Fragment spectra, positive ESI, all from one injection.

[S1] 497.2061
# s (20-100%)
261.112; 259.095; 497.205 [C22H34NaO11+ precursor]
# m (5-20%)
437.183; 377.159; 262.115; 260.102; 175.113 [C12H15O+]; 438.185
# w (0-5%)
317.139 [C16H22NaO5+]; 117.071 [C9H9+]; 378.168; 235.134; 495.227
Annotation: Likely formula C22H34O11 ([M+Na]+, ion C22H34NaO11+). This scan alone may not settle the call. RT = 286 s

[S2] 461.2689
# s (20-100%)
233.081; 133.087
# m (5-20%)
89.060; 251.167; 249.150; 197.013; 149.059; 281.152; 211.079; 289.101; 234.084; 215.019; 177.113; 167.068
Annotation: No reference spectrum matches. Formula: undetermined. By mass alone: 89.060 C4H9O2+. RT = 231 s

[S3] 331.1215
# s (20-100%)
149.061 [C9H9O2+]; 165.056 [C9H9O3+]; 121.030 [C7H5O2+]; 105.034 [C7H5O+]
# m (5-20%)
150.065; 166.060
# w (0-5%)
122.029
Annotation: Likely formula C18H18O6 ([M+H]+, ion C18H19O6+). Likely class: Benzene and substituted derivatives. This scan alone may not settle the call. RT = 308 s.
Ranked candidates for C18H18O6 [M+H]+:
- O=C(OCCOCCOC(=O)c1ccc(O)cc1)c1ccccc1 (in silico) 0.14
- O=C(OCCOCCOC(=O)c1ccccc1O)c1ccccc1 (in silico) 0.05
- something else 0.81

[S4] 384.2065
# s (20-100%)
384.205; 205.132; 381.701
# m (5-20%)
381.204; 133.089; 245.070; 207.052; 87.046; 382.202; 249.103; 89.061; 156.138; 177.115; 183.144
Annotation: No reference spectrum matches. Formula: undetermined. By mass alone: 89.061 C4H9O2+, 87.046 C4H7O2+. Often a marker: 89.061 (polyethylene glycol unit); isomers are possible. RT = 216 s

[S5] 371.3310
# s (20-100%)
268.267 [C17H34NO+]
# m (5-20%)
269.270
# w (0-5%)
369.265
Annotation: Tentative composition C21H43N2O3+. RT = 350 s

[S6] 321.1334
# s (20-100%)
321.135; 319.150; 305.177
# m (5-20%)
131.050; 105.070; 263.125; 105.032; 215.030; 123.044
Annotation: Tentative composition C17H21O6+. This scan alone may not settle the call. RT = 244 s

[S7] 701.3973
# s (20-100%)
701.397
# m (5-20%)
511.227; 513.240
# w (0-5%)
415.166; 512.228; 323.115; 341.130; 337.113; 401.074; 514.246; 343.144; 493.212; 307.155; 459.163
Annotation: Tentative composition C30H62NaO16+. Another ion of the same compound would help confirm this. RT = 215 s

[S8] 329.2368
# s (20-100%)
149.061 [C9H9O2+]; 105.035 [C7H5O+]
# m (5-20%)
130.050; 265.225; 93.071 [C7H9+]; 121.101 [C9H13+]; 150.063; 327.254; 107.088; 109.101 [C8H13+]
# w (0-5%)
84.043; 147.076; 131.084 [C10H11+]; 81.069 [C6H9+]
Annotation: Tentative composition C18H33O5+. Another ion of the same compound would help confirm this. RT = 330 s

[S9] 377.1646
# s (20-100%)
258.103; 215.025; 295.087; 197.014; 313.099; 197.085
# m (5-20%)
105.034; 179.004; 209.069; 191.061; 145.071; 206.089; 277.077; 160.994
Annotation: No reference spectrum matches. Ranked ion formulas (unconfirmed): C18H25N4O3S+ 0.16. RT = 276 s

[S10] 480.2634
# s (20-100%)
281.156; 211.078 [C14H11O2+]; 107.050 [C7H7O+]
# m (5-20%)
225.092 [C15H13O2+]; 189.131; 197.062 [C13H9O2+]; 282.162; 199.076 [C13H11O2+]; 283.169 [C19H23O2+]; 267.158 [C15H23O4+]; 259.093; 477.259; 179.071 [C10H11O3+]; 212.078 [C6H14NO7+]
Annotation: Tentative composition C25H38NO8+. This scan alone may not settle the call. RT = 255 s

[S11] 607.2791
# s (20-100%)
145.051 [C6H9O4+]; 127.040 [C6H7O3+]; 103.039 [C4H7O3+]; 163.061 [C6H11O5+]; 349.185 [C16H29O8+]; 107.049 [C7H7O+]
# m (5-20%)
173.059 [C11H9O2+]; 391.195 [C18H31O9+]; 337.110 [C13H21O10+]; 85.029 [C4H5O2+]; 373.183 [C18H29O8+]; 247.083 [C10H15O7+]; 187.064; 291.159 [C17H23O4+]
Annotation: Likely formula C31H42O12 ([M+H]+, ion C31H43O12+). RT = 261 s.
Ranked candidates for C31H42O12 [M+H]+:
- CC(O)(CC(=O)O)CC(=O)OCC1OC(OC(CCCCc2ccc(O)cc2)CCc2ccc(O)cc2)C(O)C(O)C1O (in silico) 0.13
- something else 0.87

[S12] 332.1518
# s (20-100%)
149.061 [C9H9O2+ from *CCOC(=O)c1ccccc1]; 105.033 [C7H5O+ benzoyl]
# m (5-20%)
165.055 [C9H9O3+ from *OCCOC(=O)c1ccccc1]; 121.030 [C7H5O2+ from *OC(=O)c1ccccc1]; 150.064
Annotation: [M+NH4]+ of C18H18O5, probably Diethylene glycol dibenzoate, O=C(OCCOCCOC(=O)c1ccccc1)c1ccccc1. Likely class: Benzene and substituted derivatives. This scan alone may not settle the call. RT = 311 s.
Ranked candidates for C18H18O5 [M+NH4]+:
- Diethylene glycol dibenzoate, O=C(OCCOCCOC(=O)c1ccccc1)c1ccccc1 0.84
- something else 0.16

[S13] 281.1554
# s (20-100%)
211.077 [C14H11O2+]; 107.050 [C7H7O+]; 197.062 [C13H9O2+]; 225.093 [C15H13O2+]
# m (5-20%)
183.082 [C13H11O+]; 199.076 [C13H11O2+]; 212.081; 165.070 [C13H9+]; 133.066 [C9H9O+]; 207.082 [C15H11O+]; 147.080 [C10H11O+]; 193.067 [C14H9O+]; 181.067; 179.090
Annotation: Likely formula C19H20O2 ([M+H]+, ion C19H21O2+). RT = 246 s

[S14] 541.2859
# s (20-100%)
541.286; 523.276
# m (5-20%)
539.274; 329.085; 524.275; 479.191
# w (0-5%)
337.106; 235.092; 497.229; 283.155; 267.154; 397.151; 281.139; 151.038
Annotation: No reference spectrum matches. Ranked ion formulas (unconfirmed): C28H42N2NaO7+ 0.65; C25H41N4O9+ 0.27. If right, neutral C28H42N2O7, [M+Na]+. If C28H42N2NaO7+: peaks explained: 523.276 C28H40N2NaO6+, 497.229 C25H34N2NaO7+, 267.154 C10H23N2O6+. Precursor loses H2O to 523.276. RT = 187 s

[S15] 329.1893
# s (20-100%)
149.060 [C9H9O2+]; 105.033 [C7H5O+]
# m (5-20%)
150.065; 140.069 [C7H10NO2+]; 245.071; 209.120; 263.080; 237.093 [C16H13O2+]; 119.086 [C9H11+]
# w (0-5%)
203.057; 315.086; 215.062; 159.068; 207.062
Annotation: Tentative composition C19H25N2O3+. RT = 209 s

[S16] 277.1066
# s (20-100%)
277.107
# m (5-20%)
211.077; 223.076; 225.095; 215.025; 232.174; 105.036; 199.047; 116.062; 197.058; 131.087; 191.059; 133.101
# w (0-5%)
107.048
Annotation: Tentative composition C13H18NaO5+. This scan alone may not settle the call. RT = 233 s

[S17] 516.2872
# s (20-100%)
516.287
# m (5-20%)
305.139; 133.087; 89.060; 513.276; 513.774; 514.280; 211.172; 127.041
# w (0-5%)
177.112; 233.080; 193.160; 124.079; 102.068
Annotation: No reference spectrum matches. Formula: undetermined. By mass alone: 89.060 C4H9O2+. Often a marker: 89.060 (polyethylene glycol unit); isomers are possible. RT = 236 s

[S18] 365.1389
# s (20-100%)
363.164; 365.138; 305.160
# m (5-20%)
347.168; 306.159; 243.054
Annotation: Tentative composition C20H22NaO5+. Another ion of the same compound would help confirm this. Some main peaks are unassigned, so the spectrum may be mixed. RT = 158 s

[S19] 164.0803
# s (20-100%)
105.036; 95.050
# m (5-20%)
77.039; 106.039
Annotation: Tentative composition C10H11O2+. What was isolated is the M+1 isotope of that ion. RT = 271 s

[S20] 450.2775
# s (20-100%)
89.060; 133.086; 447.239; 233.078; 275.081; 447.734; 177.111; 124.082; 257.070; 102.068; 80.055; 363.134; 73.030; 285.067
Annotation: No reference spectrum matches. Formula: undetermined. By mass alone: 89.060 C4H9O2+, 73.030 C3H5O2+. Often a marker: 89.060 (polyethylene glycol unit); isomers are possible. RT = 228 s

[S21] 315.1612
# s (20-100%)
149.061 [C9H9O2+]; 105.034 [C7H5O+]
# m (5-20%)
223.077; 199.076 [C13H11O2+]; 211.076 [C14H11O2+]; 237.093 [C16H13O2+]; 150.063; 279.140 [C19H19O2+]; 219.082 [C16H11O+]; 215.024
# w (0-5%)
251.108 [C17H15O2+]; 230.072; 151.042; 233.101
Annotation: Likely formula C19H22O4 ([M+H]+, ion C19H23O4+). This scan alone may not settle the call. RT = 226 s.
Ranked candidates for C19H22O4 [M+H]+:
- Oc1ccc2cc1-c1cc(ccc1O)CCC(O)CC(O)CC2 0.28
- something else 0.72

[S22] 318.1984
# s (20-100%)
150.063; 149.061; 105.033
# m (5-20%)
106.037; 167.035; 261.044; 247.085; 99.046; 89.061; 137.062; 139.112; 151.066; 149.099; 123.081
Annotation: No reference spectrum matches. Formula: undetermined. By mass alone: 99.046 C5H7O2+, 89.061 C4H9O2+. RT = 208 s

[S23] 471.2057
# s (20-100%)
309.151 [C20H21O3+]; 261.112 [C15H17O4+]; 162.069; 235.077 [C16H11O2+]; 310.154; 233.079 [C13H13O4+]; 137.061 [C8H9O2+]
# m (5-20%)
161.060 [C10H9O2+]; 277.125 [C19H17O2+]; 133.067 [C9H9O+]; 163.076 [C10H11O2+]; 229.089 [C14H13O3+]; 255.104 [C16H15O3+]; 267.104 [C17H15O3+]
Annotation: Tentative composition C26H31O8+. This scan alone may not settle the call. RT = 266 s

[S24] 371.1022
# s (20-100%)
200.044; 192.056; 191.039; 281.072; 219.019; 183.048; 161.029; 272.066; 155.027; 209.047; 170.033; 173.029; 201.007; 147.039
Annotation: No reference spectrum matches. Formula: undetermined. Precursor loses C6H10O5 to 209.047, C6H12O6 to 191.039. RT = 16 s

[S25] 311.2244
# s (20-100%)
149.060 [C9H9O2+]; 105.034 [C7H5O+]
# m (5-20%)
121.102 [C9H13+]; 123.081 [C8H11O+]; 127.112 [C8H15O+]; 125.099; 125.060 [C7H9O2+]; 213.086; 145.102 [C11H13+]; 215.019; 309.175; 95.050 [C6H7O+]; 291.210; 109.099
Annotation: Tentative composition C18H31O4+. RT = 263 s

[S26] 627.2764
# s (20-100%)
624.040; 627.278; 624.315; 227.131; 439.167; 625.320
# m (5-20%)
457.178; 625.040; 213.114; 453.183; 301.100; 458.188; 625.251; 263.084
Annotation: Tentative composition C29H48KO12+. Another ion of the same compound would help confirm this. Some main peaks are unassigned, so the spectrum may be mixed. RT = 339 s

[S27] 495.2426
# s (20-100%)
495.243 [C20H40NaO12+ precursor]; 267.156 [C13H24NaO4+]; 151.040 [C8H7O3+]; 277.124 [C10H22NaO7+]; 295.135; 251.126; 265.109 [C14H17O5+]; 493.259
# m (5-20%)
265.141; 437.242 [C20H37O10+]; 185.084; 211.075; 253.086; 259.114
Annotation: Tentative composition C20H40NaO12+. This scan alone may not settle the call. RT = 190 s

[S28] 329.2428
# s (20-100%)
149.060 [C9H9O2+]; 130.050 [C5H8NO3+]; 105.034 [C7H5O+]
# m (5-20%)
265.219; 133.102 [C10H13+]; 327.253; 123.118 [C9H15+]; 98.985; 147.079 [C10H11O+]; 247.208; 95.084 [C7H11+]; 135.081 [C9H11O+]; 200.203 [C12H26NO+]
# w (0-5%)
135.115 [C5H15N2O2+]
Annotation: [M+H]+ of C17H32N2O4; probably 5-amino-2-(dodecanoylamino)-5-oxopentanoic acid, CCCCCCCCCCCC(=O)NC(CCC(N)=O)C(=O)O or a near isomer. Likely class: Carboxylic acids and derivatives. This scan alone may not settle the call. RT = 332 s.
Ranked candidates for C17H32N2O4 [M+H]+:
- 5-amino-2-(dodecanoylamino)-5-oxopentanoic acid, CCCCCCCCCCCC(=O)NC(CCC(N)=O)C(=O)O 0.47
- something else 0.53

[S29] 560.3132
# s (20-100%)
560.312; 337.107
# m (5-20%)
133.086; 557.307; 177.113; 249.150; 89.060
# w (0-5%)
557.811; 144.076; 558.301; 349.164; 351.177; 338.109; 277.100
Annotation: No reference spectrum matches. Formula: undetermined. By mass alone: 89.060 C4H9O2+. Often a marker: 89.060 (polyethylene glycol unit); isomers are possible. RT = 240 s

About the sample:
Species: Homo sapiens
MS platform: maXis
Preparation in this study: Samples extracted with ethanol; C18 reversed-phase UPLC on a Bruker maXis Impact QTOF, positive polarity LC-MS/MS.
Material: skin swab
Clinical group: healthy late preterm infant
Method: C18 RP-UPLC maXis Impact positive mode
